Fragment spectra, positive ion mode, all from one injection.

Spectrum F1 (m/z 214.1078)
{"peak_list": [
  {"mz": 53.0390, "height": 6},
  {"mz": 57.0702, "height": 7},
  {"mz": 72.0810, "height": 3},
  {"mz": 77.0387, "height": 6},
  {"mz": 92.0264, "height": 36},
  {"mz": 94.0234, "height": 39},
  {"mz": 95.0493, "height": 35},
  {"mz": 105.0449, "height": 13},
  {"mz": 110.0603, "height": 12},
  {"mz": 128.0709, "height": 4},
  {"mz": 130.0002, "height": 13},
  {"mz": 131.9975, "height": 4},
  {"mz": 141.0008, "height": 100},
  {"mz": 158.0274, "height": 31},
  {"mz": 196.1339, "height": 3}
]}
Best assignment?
Ion formula probably C10H16NO4+. The call may need more than this one scan. Much of the strong signal is not assigned to this ion. Eluted at 224 s.

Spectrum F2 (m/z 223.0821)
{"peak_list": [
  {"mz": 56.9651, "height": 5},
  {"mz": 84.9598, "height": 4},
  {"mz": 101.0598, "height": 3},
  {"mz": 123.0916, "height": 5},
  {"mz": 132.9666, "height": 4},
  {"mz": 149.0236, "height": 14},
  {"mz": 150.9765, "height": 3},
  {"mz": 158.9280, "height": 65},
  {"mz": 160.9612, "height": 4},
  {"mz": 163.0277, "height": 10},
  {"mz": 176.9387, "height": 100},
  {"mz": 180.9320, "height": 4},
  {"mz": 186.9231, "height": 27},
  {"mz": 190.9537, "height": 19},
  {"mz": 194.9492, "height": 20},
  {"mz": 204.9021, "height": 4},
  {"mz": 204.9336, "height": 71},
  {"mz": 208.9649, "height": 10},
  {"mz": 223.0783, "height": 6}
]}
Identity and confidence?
Reads as inorganic or metal-containing ion. (p = 0.80). Eluted at 225 s.

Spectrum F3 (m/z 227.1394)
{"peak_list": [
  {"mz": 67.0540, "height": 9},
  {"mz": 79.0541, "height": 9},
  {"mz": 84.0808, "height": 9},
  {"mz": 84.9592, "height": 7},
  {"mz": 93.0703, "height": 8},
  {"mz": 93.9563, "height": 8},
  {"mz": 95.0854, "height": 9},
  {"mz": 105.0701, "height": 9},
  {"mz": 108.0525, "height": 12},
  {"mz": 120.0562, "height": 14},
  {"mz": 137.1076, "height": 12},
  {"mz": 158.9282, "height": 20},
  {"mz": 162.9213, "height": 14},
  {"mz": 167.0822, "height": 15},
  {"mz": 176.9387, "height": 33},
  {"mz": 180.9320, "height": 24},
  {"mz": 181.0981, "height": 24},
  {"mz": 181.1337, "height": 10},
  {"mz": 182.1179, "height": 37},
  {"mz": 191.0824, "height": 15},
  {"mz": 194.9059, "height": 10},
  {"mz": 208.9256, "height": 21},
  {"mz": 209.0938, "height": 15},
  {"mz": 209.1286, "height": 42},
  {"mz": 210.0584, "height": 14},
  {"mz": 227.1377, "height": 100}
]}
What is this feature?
Mass differences fit H2O to 209.1286, CH3NO to 182.1179, CH2O2 to 181.1337, C2H6O to 181.0981. Small ions: 167.0822 C8H11N2O2+, 137.1076 C8H13N2+, 105.0701 C8H9+, 95.0854 C7H11+, 93.0703 C7H9+, 84.0808 C5H10N+, 79.0541 C6H7+, 67.0540 C5H7+. Eluted at 223 s.

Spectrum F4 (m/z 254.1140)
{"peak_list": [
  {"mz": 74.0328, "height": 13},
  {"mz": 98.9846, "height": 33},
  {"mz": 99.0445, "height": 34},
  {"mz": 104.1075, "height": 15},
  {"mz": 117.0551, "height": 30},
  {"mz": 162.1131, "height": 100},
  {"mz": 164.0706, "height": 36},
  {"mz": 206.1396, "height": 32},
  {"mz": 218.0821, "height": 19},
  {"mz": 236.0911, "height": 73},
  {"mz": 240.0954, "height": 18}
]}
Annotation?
Small ions: 162.1131 C7H16NO3+, 117.0551 C5H9O3+, 104.1075 C5H14NO+, 99.0445 C5H7O2+. Eluted at 226 s.

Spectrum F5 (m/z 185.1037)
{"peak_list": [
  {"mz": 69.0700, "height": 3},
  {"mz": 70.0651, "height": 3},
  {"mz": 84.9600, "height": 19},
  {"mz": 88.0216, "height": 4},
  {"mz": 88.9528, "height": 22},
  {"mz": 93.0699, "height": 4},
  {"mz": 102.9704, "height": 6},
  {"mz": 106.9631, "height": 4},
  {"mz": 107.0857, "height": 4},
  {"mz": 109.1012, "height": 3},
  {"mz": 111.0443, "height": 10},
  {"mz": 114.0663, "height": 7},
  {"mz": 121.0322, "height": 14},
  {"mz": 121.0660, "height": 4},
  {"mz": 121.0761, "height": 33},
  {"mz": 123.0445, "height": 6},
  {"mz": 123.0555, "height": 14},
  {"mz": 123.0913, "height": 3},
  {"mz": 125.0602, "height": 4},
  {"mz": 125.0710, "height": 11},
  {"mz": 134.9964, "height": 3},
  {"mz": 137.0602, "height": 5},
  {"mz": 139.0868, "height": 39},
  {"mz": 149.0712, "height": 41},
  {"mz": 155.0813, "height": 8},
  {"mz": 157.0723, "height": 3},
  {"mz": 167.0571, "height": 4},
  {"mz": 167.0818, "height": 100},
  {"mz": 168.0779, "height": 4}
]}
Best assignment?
Ion formula probably C7H13N4O2+. Eluted at 227 s.

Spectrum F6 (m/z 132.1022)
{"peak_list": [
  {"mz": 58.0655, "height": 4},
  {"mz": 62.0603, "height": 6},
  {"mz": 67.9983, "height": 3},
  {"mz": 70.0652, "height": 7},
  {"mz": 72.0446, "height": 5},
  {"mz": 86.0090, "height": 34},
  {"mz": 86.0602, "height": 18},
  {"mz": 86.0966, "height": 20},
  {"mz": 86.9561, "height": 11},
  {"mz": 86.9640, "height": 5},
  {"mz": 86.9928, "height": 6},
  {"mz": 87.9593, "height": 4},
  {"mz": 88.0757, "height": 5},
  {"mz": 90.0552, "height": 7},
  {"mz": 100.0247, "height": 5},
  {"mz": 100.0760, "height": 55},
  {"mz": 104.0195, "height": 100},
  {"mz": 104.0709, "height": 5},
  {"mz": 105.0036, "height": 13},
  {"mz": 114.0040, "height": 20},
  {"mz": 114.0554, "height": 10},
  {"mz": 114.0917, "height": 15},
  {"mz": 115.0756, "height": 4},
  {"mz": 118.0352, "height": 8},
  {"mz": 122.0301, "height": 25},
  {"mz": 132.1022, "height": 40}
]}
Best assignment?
Likely formula C6H13NO2 ([M+H]+, ion C6H14NO2+). Eluted at 227 s.

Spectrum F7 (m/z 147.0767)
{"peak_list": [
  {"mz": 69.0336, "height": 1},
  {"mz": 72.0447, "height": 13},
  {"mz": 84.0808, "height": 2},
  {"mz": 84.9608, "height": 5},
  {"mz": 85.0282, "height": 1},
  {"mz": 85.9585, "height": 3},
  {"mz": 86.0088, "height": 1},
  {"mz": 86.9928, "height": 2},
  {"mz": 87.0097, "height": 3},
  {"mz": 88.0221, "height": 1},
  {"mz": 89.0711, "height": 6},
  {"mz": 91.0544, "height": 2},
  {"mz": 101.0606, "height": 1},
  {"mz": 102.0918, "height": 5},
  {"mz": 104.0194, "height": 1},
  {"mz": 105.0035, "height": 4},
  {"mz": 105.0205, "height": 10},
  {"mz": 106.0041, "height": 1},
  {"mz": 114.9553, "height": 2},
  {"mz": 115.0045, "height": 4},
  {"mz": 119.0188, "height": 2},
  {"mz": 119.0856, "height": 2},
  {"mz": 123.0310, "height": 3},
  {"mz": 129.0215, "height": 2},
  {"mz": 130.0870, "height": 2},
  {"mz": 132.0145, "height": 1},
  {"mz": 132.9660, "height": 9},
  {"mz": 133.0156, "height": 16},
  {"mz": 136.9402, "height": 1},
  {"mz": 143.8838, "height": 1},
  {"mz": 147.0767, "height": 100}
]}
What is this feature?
Likely formula C5H10N2O3 ([M+H]+, ion C5H11N2O3+). Eluted at 227 s.

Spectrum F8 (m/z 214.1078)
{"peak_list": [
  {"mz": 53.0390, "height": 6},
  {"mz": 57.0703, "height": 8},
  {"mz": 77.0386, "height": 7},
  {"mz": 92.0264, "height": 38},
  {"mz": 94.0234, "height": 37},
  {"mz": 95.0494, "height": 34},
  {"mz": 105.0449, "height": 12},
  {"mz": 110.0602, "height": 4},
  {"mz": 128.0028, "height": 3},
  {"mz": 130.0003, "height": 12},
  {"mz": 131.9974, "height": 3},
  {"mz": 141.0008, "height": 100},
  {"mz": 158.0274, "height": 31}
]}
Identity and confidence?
Ion formula probably C10H16NO4+. The call may need more than this one scan. Much of the strong signal is not assigned to this ion. Eluted at 228 s.

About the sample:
Acquired on: Q Exactive
Preparation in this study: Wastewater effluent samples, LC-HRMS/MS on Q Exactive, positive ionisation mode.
Method: positive mode LC-MS/MS Q Exactive
Material: wastewater effluent
Title: Retrospective Non-target Analysis to Support Regulatory Water Monitoring of Swiss Wastewater
Tags: wastewater, wastewater effluent
